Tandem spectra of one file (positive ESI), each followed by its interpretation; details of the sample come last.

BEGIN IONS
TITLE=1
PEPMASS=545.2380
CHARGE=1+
55.0538 5 C4H7+
83.0488 48 C5H7O+ (*C(=O)C(C)=CC)
99.0803 6 C6H11O+ (*C(=O)CCCCC)
187.1321 8 C10H19O3+ (*C(C)(O)C(C)OC(=O)CCCCC)
209.1146 100 C10H18NaO3+
209.1877 4
255.1186 5 C11H20NaO5+
291.1219 16 C16H19O5+ (*C(C)C(OC(=O)C(C)=CC)c1cc(OC)c2c(c1)OCO2)
445.1826 37
545.2353 14 precursor
END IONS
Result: Likely Neohelmanthicin C, CC=C(C)C(=O)OC(c1cc(OC)c2c(c1)OCO2)C(C)OC(=O)C(C)(O)C(C)OC(=O)CCCCC (C27H38O10, [M+Na]+). Likely class: Benzodioxoles. Confidence 0.73. It comes off at 3.8 min.
Possible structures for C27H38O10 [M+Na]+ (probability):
- 0.73 Neohelmanthicin C, CC=C(C)C(=O)OC(c1cc(OC)c2c(c1)OCO2)C(C)OC(=O)C(C)(O)C(C)OC(=O)CCCCC
- 0.27 not listed

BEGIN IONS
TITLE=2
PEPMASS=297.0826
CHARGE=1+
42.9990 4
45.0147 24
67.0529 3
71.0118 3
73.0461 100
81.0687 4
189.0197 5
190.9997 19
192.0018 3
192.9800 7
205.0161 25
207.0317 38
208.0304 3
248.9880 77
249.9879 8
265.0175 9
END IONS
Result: Reads as siloxane background ion. Confidence 0.95. It comes off at 3.5 min.

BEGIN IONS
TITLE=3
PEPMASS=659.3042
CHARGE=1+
43.0174 46 C2H3O+
43.0533 12 C3H7+
71.0486 11 C4H7O+
83.0488 45 C5H7O+
85.1014 12 C6H13+
128.0617 12 C10H8+•
129.0686 15 C10H9+
143.0847 46 C11H11+
145.1003 9 C11H13+
147.0790 16
160.0878 14 C11H12O+•
161.0962 55 C11H13O+
171.0799 51 C12H11O+
172.0874 13 C12H12O+•
173.0954 22 C12H13O+
185.0958 33 C13H13O+
187.1119 13 C13H15O+
188.0823 13 C12H12O2+•
189.0905 100 C12H13O2+
193.0644 11 C14H9O+
203.1061 13 C13H15O2+
210.0640 11 C12H11NaO2+•
213.0903 68 C14H13O2+
215.1069 19 C14H15O2+
217.0837 10 C11H14NaO3+
231.1012 62 C14H15O3+
231.1308 10
241.0863 11 C15H13O3+
255.0977 26 C14H16NaO3+
259.0952 12 C15H15O4+
277.1082 27 C15H17O5+
281.0767 11 C15H14NaO4+
281.1145 10 C16H18NaO3+
323.1616 24
341.1353 10 C18H22NaO5+
387.1392 27 C19H24NaO7+
END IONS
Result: Ion C33H48NaO12+, likely [M+Na]+ of C33H48O12; structure open. A better scan would help confirm this. Confidence 0.80. It comes off at 3.9 min.
Possible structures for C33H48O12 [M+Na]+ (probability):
- 0.08 CC=C(C)C(=O)OC1C(C)=C2C(C1OC(=O)CCCCCC)C(C)(OC(C)=O)CC(OC(=O)CCC)C1(O)C2OC(=O)C1(C)O (in silico)
- 0.06 CC=C(C)C(=O)OC1C(C)=C2C(C1OC(=O)CCCCCCC)C(C)(OC(C)=O)CC(OC(=O)CC)C1(O)C2OC(=O)C1(C)O
- 0.04 CC=C(C)C(=O)OC1C(C)=C2C(C1OC(=O)CCCCC)C(C)(OC(C)=O)CC(OC(=O)CCC)C1(O)C2OC2OCOC21C
- 0.82 not listed

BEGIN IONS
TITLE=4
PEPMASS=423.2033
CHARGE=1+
43.0174 6 C2H3O+
43.0539 100 C3H7+
55.0165 4
55.0541 5 C4H7+
58.0731 4
65.0370 7
71.0849 65 C5H11+
79.0543 6 C6H7+
85.0997 3
99.0802 33 C6H11O+
109.0633 5
118.0398 3
133.0652 12 C9H9O+
135.0425 3
137.0594 6 C8H9O2+
145.0496 3
147.0427 5 C9H7O2+
149.0571 5
151.0747 6 C9H11O2+
163.0755 6 C10H11O2+
174.8772 3
189.0889 4
191.0695 4 C11H11O3+
192.0372 3
207.0643 5 C11H11O4+
END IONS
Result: Ion formula probably C22H31O8+. A better scan would help confirm this. Confidence 0.63. It comes off at 3.8 min.

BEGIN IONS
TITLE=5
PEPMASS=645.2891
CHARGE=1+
83.0491 2 C5H7O+
99.0804 2
123.0408 2 C5H8NaO2+
143.0840 5
169.0660 2
171.0784 2 C10H12NaO+
173.0952 1
189.0899 4 C12H13O2+
203.1059 1
211.0745 1
213.0887 1
213.1626 2 C16H21+
217.0849 2 C13H13O3+
231.0998 5
237.0880 4 C14H14NaO2+
253.0808 3
281.1147 4 C16H18NaO3+
281.1482 3
293.1139 5 C17H18NaO3+
308.1373 2
309.1451 6 C18H22NaO3+
335.1613 2
337.1389 3 C19H22NaO4+
337.1810 1
341.1337 3
349.1657 2 C19H25O6+
353.1711 2
369.1314 12
387.1411 8
441.2258 4
469.1833 10 C24H30NaO8+ (loss of C8H16O4)
485.2129 41
545.2349 11
585.2654 26 C30H42NaO10+ (loss of C2H4O2)
586.2687 3
645.2875 100 precursor
END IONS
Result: Ion C32H46NaO12+, likely [M+Na]+ of C32H46O12; structure open. Likely class: Carboxylic acids and derivatives. Confidence 0.84. It comes off at 3.7 min.
Possible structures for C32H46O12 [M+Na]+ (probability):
- 0.43 thapsigargicin, CC=C(C)C(=O)OC1C(C)=C2C(C1OC(=O)CCCCC)C(C)(OC(C)=O)CC(OC(=O)CCC)C1(O)C2OC(=O)C1(C)O
- 0.08 CC=C(C)C(=O)OC1C(C)=C2C(C1OC(=O)CCCCCCC)C(C)(OC(C)=O)CC(OC(C)=O)C1(O)C2OC(=O)C1(C)O
- 0.05 CC=C(C)C(=O)OC1C(C)=C2C(C1OC(=O)CCCC)C(C)(OC(C)=O)CC(OC(=O)C(C)CC)C1(O)C2OC(=O)C1(C)O
- 0.44 not listed

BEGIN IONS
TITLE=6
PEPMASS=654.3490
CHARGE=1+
57.0688 6 C4H9+
83.0490 30 C5H7O+
99.0797 16 C6H11O+
113.0961 12 C7H13O+
143.0848 42 C11H11+
161.0971 14
169.0647 12 C12H9O+
171.0798 11 C12H11O+
188.0821 7
189.0912 35 C12H13O2+
199.0761 12 C13H11O2+
205.0857 29 C12H13O3+
213.0896 26 C14H13O2+
215.1068 22 C14H15O2+
217.0853 48 C13H13O3+
231.1018 51 C14H15O3+
233.0793 10 C13H13O4+
233.1173 7 C14H17O3+
235.0946 6 C13H15O4+
249.1107 15 C14H17O4+
251.0884 10
259.0961 51 C15H15O4+
259.1685 7 C17H23O2+
271.1349 7
277.1068 100 C15H17O5+
287.1625 7 C18H23O3+
319.1536 19 C18H23O5+
333.1690 11 C19H25O5+
337.2734 10 C21H37O3+
347.1459 12 C19H23O6+
349.1664 19 C22H23NO3+•
361.1630 33 C20H25O6+
363.1785 10 C20H27O6+
365.1583 11 C19H25O7+
377.1938 8 C21H29O6+
477.2484 30 C26H37O8+ (loss of C7H15NO4)
END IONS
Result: Tentatively CC=C(C)C(=O)OC1C(C)=C2C(C1OC(=O)CCCCCCC)C(C)(OC(C)=O)CC(OC(=O)CC)C1(O)C2OC(=O)C1(C)O or a related isomer (C33H48O12, [M+NH4]+). Likely class: Carboxylic acids and derivatives. Confidence 0.51. It comes off at 3.9 min.
Possible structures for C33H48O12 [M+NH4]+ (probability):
- 0.07 CC=C(C)C(=O)OC1C(C)=C2C(C1OC(=O)CCCCC)C(C)(OC(C)=O)CC(OC(=O)C(C)CC)C1(O)C2OC(=O)C1(C)O (in silico)
- 0.06 CC=C(C)C(=O)OC1C(C)=C2C(C1OC(=O)CCCCCCC)C(C)(OC(C)=O)CC(OC(=O)CC)C1(O)C2OC(=O)C1(C)O
- 0.87 not listed

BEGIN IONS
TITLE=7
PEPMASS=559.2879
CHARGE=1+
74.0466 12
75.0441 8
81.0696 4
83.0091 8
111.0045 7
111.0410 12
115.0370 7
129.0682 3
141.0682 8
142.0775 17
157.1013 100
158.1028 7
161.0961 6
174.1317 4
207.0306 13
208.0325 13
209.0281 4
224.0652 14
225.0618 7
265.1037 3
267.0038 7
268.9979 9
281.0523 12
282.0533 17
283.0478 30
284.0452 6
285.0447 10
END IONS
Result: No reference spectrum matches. No formula scored well. Low-mass fragments fit 157.1013 C12H13+, 75.0441 C3H7O2+. It comes off at 3.9 min.

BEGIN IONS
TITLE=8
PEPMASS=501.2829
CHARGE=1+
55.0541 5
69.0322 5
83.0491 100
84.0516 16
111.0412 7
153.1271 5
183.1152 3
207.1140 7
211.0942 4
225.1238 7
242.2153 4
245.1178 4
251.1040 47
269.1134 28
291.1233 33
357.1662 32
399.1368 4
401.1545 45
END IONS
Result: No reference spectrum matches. Formula candidates: C27H42NaO7+ (81% of fragment height). It comes off at 3.9 min.

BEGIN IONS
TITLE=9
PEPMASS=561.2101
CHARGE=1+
81.0694 5 C6H9+
83.0488 92 C5H7O+
99.0807 11 C6H11O+
133.0599 11
187.1301 7
209.1138 8
211.0929 9
217.0747 4
225.0885 17 C10H18KO3+
225.2798 3
225.9190 3
249.1101 7 C14H17O4+
271.0951 6
291.1223 39 C16H19O5+
292.1251 9
297.2422 3
329.0958 9
401.9823 4
407.0377 5 C16H16KO10+ (loss of C11H22)
445.1813 11 C19H34KO9+ (loss of C8H4O)
461.1535 8 C22H30KO8+ (loss of C5H8O2)
481.2455 8
561.2101 100 precursor
END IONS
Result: Ion C27H38KO10+, likely [M+K]+ of C27H38O10; structure open. Confidence 0.72. It comes off at 3.8 min.
Possible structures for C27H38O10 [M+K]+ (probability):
- 0.50 Neohelmanthicin C, CC=C(C)C(=O)OC(c1cc(OC)c2c(c1)OCO2)C(C)OC(=O)C(C)(O)C(C)OC(=O)CCCCC
- 0.50 not listed

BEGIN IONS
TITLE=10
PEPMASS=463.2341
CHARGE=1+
43.0175 14 C2H3O+
71.0856 24 C5H11+
99.0811 37 C6H11O+
143.0856 70 C11H11+
160.0867 8
161.0951 40 C11H13O+
170.0730 16 C12H10O+•
171.0801 38 C12H11O+
173.0954 15 C12H13O+
187.0744 14 C12H11O2+
188.0811 13
189.0895 44 C12H13O2+
199.0743 25 C13H11O2+
205.0854 44 C12H13O3+
213.0895 26 C14H13O2+
215.0873 7
215.1064 45 C14H15O2+
217.0864 81 C13H13O3+
231.1011 91 C14H15O3+
233.0806 11 C13H13O4+
241.0856 29 C15H13O3+
249.1132 8
251.0902 21 C13H15O5+
259.0972 50 C15H15O4+
259.1277 13
259.1691 30 C17H23O2+
276.1358 6
277.1063 100 C15H17O5+ (loss of C10H18O3)
295.1159 7 C15H19O6+ (loss of C10H16O2)
319.1532 22 C18H23O5+ (loss of C7H12O3)
347.1480 34 C19H23O6+ (loss of C6H12O2)
349.1645 40 C19H25O6+ (loss of C6H10O2)
351.2495 7
365.1595 44 C19H25O7+ (loss of C6H10O)
375.1790 12 C21H27O6+ (loss of C4H8O2)
463.2325 67 precursor
END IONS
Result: Ion formula probably C25H35O8+. A better scan would help confirm this. Confidence 0.79. It comes off at 3.6 min.

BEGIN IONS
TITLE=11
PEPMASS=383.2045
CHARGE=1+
57.0322 2
67.0524 1
68.0604 1
81.0685 1
83.0503 2
87.0674 1
95.0478 2
109.0975 1
119.0841 1
131.0847 1 C10H11+
159.1157 2 C12H15+
171.9731 1
181.0504 1
207.0629 1 C9H12NaO4+ (loss of C9H20O3)
211.0553 1
253.0645 1
261.0429 1
267.1201 11 C12H20NaO5+ (loss of C6H12O2)
275.1967 2 C16H28NaO2+ (loss of C2H4O5)
281.1408 3
297.0981 1
303.1618 2
309.1346 1
327.0537 2
327.1413 10 C14H24NaO7+ (loss of C4H8)
349.1698 1
381.1889 1
383.2034 100 precursor
END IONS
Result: [M+Na]+ of C18H32O7; best candidate, uncertain: Tributyl citrate, CCCCOC(=O)CC(O)(CC(=O)OCCCC)C(=O)OCCCC. Likely class: Carboxylic acids and derivatives. Confidence 0.58. It comes off at 3.5 min.
Possible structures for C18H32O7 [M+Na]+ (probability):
- 0.58 Tributyl citrate, CCCCOC(=O)CC(O)(CC(=O)OCCCC)C(=O)OCCCC
- 0.05 tris(2-methylpropyl) 2-hydroxypropane-1,2,3-tricarboxylate, CC(C)COC(=O)CC(O)(CC(=O)OCC(C)C)C(=O)OCC(C)C
- 0.04 tributan-2-yl 2-hydroxypropane-1,2,3-tricarboxylate, CCC(C)OC(=O)CC(O)(CC(=O)OC(C)CC)C(=O)OC(C)CC
- 0.03 CCCCCCCCOC(=O)CC(O)(CC(=O)OCCCC)C(=O)O
- 0.30 not listed

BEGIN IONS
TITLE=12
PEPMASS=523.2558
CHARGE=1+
43.0176 5 C2H3O+
43.0538 5 C3H7+
71.0850 15 C5H11+
99.0802 41 C6H11O+
143.0851 56 C11H11+
147.0797 6 C10H11O+
160.0877 9
161.0956 56 C11H13O+
169.0647 6 C12H9O+
171.0807 7 C12H11O+
173.0958 8 C12H13O+
185.0954 5 C13H13O+
187.0747 5 C12H11O2+
189.0907 54 C12H13O2+
199.0748 28 C13H11O2+
203.1057 8 C13H15O2+
205.0856 27 C12H13O3+
213.0899 11 C14H13O2+
215.1062 27 C14H15O2+
217.0854 76 C13H13O3+
231.1014 72 C14H15O3+
233.0808 12 C13H13O4+
233.1165 5 C14H17O3+
241.0860 8 C15H13O3+
249.1109 13 C14H17O4+
251.0909 17 C13H15O5+
259.0964 54 C15H15O4+
259.1292 11
259.1690 16 C17H23O2+
277.1070 100 C15H17O5+
319.1538 36 C18H23O5+
347.1486 39 C19H23O6+ (loss of C8H16O4)
349.1639 29 C19H25O6+ (loss of C8H14O4)
365.1588 28 C19H25O7+ (loss of C8H14O3)
375.1799 12 C21H27O6+ (loss of C6H12O4)
463.2326 68 C25H35O8+ (loss of C2H4O2)
END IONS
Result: Ion C27H39O10+, likely [M+H]+ of C27H38O10; structure open. Confidence 0.72. It comes off at 3.6 min.

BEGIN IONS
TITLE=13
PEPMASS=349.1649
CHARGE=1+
43.0173 64 C2H3O+
43.0534 18 C3H7+
55.0527 3
67.0529 3
71.0486 3
91.0540 10 C7H7+
105.0685 20
115.0538 4 C9H7+
117.0696 9 C9H9+
127.0539 7 C10H7+
128.0611 20 C10H8+•
129.0695 100 C10H9+
129.1262 3
130.0769 18 C10H10+•
131.0849 8 C10H11+
141.0700 9 C11H9+
142.0776 4
143.0848 29 C11H11+
144.0926 46 C11H12+•
145.1007 48 C11H13+
147.0785 3
153.0686 3
154.0763 6
155.0849 29 C12H11+ (loss of C7H14O6)
156.0895 4
157.0643 56 C11H9O+ (loss of C8H16O5)
158.0719 82 C11H10O+•
159.0777 5
169.0996 6
171.0794 29 C12H11O+ (loss of C7H14O5)
172.0874 37 C12H12O+•
173.0957 50 C12H13O+ (loss of C7H12O5)
175.0748 4
182.0715 20 C13H10O+•
197.0943 5
END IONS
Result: Ion C19H25O6+, likely [M+H]+ of C19H24O6; structure open. A better scan would help confirm this. Confidence 0.83. It comes off at 3.6 min.

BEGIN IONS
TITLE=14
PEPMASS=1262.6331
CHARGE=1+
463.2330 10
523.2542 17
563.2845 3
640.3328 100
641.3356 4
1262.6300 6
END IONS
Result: Ion formula probably C64H96NO24+. Another ion of the same compound would help confirm this. Much of the strong signal is not assigned to this ion. It comes off at 3.6 min.

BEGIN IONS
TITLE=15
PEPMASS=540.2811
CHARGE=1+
43.0179 3
43.0538 52 C3H7+
55.0537 5 C4H7+
71.0856 100 C5H11+
83.0488 4
99.0428 4
99.0805 91 C6H11O+
99.1296 3
133.0650 5 C9H9O+
137.0595 8 C8H9O2+
177.0541 5 C10H9O3+
191.0701 8 C11H11O3+
209.0802 13 C11H13O4+
215.1276 9 C11H19O4+
247.0964 4 C14H15O4+
END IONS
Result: Tentatively Neohelmanthicin C, CC=C(C)C(=O)OC(c1cc(OC)c2c(c1)OCO2)C(C)OC(=O)C(C)(O)C(C)OC(=O)CCCCC or a related isomer (C27H38O10, [M+NH4]+). Likely class: Benzodioxoles. Confidence 0.51. It comes off at 3.8 min.
Possible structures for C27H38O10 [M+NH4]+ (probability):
- 0.33 Neohelmanthicin C, CC=C(C)C(=O)OC(c1cc(OC)c2c(c1)OCO2)C(C)OC(=O)C(C)(O)C(C)OC(=O)CCCCC
- 0.67 not listed

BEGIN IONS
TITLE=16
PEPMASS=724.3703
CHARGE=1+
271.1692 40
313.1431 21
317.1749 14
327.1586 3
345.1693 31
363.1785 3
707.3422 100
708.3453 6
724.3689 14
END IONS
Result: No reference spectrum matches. No formula scored well. Precursor loses NH3 to 707.3422. It comes off at 3.7 min.

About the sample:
Organism or sample type: Thapsia garganica
Preparation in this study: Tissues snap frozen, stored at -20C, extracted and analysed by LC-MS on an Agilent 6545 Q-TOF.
Dataset: Thapsia Chemical Defense
